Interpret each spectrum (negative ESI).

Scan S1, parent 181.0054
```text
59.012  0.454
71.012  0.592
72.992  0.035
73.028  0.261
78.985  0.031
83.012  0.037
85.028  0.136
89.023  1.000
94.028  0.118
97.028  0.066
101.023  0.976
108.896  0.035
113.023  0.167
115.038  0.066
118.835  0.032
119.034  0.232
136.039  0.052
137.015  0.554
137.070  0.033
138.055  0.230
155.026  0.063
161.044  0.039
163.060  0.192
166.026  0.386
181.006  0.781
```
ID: The ion is C9H6ClO2-. The spectrum may be mixed. tR 6.4 min. Collision energy 30.

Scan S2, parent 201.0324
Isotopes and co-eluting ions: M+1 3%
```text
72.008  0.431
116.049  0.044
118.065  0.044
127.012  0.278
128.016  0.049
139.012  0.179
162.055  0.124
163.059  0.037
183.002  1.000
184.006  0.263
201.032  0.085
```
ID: Fragments with one fitting formula: 139.012 C5H3N2O3-, 72.008 C2H2NO2-. Formula: undetermined. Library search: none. tR 6.4 min. Collision energy 30.

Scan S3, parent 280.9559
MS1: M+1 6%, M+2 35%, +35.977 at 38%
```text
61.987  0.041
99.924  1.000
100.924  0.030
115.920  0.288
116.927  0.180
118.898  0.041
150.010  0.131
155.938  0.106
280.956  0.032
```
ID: Reads as inorganic or metal-containing ion. Confidence 0.80. tR 6.5 min. Collision energy 30.

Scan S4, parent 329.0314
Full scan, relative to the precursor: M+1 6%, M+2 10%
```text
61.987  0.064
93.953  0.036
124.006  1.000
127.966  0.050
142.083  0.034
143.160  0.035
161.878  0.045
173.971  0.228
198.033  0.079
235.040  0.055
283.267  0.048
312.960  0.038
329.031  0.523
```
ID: C9H17N2O5S3-; most likely C9H18N2O5S3 as [M-H]-. No structure assigned. This scan alone may not settle the call. Confidence 0.78. tR 6.4 min. Collision energy 30.
Ranked candidates for C9H18N2O5S3 [M-H]-: CSCSCC(NC(C)=O)C(=O)NCCS(=O)(=O)O, p=0.35 | something else, p=0.65
Peak formulas, by exact mass: 124.006 C2H6NO3S- | 329.031 C9H17N2O5S3- precursor

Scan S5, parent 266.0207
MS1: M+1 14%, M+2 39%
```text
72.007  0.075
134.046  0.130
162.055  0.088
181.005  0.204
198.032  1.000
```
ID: Fragments with one fitting formula: 72.007 C2H2NO2-. Tentative formulas, best first: C12H9ClNO4-, score 0.41. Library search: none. tR 6.4 min. Collision energy 30.

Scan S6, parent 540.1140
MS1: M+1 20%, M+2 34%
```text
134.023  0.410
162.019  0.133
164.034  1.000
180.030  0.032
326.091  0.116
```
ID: Tentative formulas, best first: C26H22NO12-, score 0.56. The first would be C26H23NO12 as [M-H]-. Assuming C26H22NO12-: fragments: 164.034 C8H6NO3-, 134.023 C7H4NO2-. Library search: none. tR 6.4 min. Collision energy 30.

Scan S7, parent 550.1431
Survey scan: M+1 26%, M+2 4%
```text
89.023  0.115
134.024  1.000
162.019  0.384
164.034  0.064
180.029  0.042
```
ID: Fragments with one fitting formula: 89.023 C3H5O3-. Tentative formulas, best first: C21H28NO16-, score 0.34. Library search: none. tR 6.4 min. Collision energy 30.

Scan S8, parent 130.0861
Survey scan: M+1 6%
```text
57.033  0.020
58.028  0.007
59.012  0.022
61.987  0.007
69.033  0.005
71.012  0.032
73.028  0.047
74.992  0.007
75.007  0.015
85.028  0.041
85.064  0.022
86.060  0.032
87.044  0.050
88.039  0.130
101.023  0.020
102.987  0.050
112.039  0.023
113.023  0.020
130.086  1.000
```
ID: C6H12NO2-; most likely C6H13NO2 as [M-H]-. No structure assigned. Confidence 0.86. tR 6.4 min. Collision energy 30.
Peak formulas, by exact mass: 57.033 C3H5O- loss of C3H7NO | 58.028 C2H4NO- loss of C4H8O | 59.012 C2H3O2- loss of C4H9N | 71.012 C3H3O2- loss of C3H9N | 73.028 C3H5O2- loss of C3H7N | 85.028 C4H5O2- loss of C2H7N | 85.064 C5H9O- loss of CH3NO | 86.060 C4H8NO- loss of C2H4O | 87.044 C4H7O2- loss of C2H5N | 88.039 C3H6NO2- loss of C3H6 | 130.086 C6H12NO2- precursor

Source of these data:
Species: Mus musculus
Acquired on: Thermo Q Exactive Orbitrap
Preparation in this study: 20 mg kidney homogenized in cold methanol with 2-chlorophenylalanine, filtered; HSS T3 reversed-phase UPLC, Q Exactive Orbitrap, positive and negative modes.
Strain: C57BL/6
Method: negative mode
Treatment: sham surgery
Material: kidney
Time: day 21 after surgery
Title: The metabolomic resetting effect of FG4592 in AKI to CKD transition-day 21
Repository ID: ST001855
